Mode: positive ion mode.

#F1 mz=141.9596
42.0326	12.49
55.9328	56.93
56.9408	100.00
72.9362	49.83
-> Likely inorganic or metal-containing ion. Elutes at 16 s.

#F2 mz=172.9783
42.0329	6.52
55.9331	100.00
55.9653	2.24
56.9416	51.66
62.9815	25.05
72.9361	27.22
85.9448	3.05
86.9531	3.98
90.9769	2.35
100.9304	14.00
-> Likely inorganic or metal-containing ion. Elutes at 17 s.

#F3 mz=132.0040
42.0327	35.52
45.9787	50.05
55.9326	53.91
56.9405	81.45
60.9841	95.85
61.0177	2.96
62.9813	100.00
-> Likely inorganic or metal-containing ion. Elutes at 16 s.

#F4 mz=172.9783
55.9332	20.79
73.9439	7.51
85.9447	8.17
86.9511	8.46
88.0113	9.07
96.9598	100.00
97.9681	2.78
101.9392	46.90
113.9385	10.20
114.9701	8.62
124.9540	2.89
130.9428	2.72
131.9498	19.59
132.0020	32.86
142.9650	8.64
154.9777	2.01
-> Likely inorganic or metal-containing ion. Elutes at 17 s.

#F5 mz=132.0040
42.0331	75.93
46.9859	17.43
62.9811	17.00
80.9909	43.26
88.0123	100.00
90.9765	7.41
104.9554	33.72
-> Likely inorganic or metal-containing ion. A better scan would help confirm this. Elutes at 18 s.

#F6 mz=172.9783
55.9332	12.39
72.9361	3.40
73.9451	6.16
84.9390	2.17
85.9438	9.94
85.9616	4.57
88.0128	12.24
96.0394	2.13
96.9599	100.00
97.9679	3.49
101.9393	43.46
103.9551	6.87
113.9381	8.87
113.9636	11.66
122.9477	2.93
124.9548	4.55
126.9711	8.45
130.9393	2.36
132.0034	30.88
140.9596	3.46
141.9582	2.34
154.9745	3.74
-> Likely inorganic or metal-containing ion. Elutes at 19 s.

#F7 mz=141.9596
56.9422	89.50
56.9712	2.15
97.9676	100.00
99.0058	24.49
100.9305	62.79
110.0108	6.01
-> Likely inorganic or metal-containing ion. Elutes at 16 s.

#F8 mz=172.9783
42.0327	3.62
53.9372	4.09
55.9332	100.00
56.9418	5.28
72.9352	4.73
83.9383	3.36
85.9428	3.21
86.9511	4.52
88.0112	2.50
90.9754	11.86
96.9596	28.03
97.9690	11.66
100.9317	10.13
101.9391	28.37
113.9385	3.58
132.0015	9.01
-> Likely inorganic or metal-containing ion. Elutes at 17 s.

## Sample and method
Organism or sample type: Aspergillus parvulus
MS platform: 6545 Q-TOF LC/MS
This injection: medium: malt extract autolysate agar (Oxoid); setting: agar plate screening; strain: IBT 22039
Project: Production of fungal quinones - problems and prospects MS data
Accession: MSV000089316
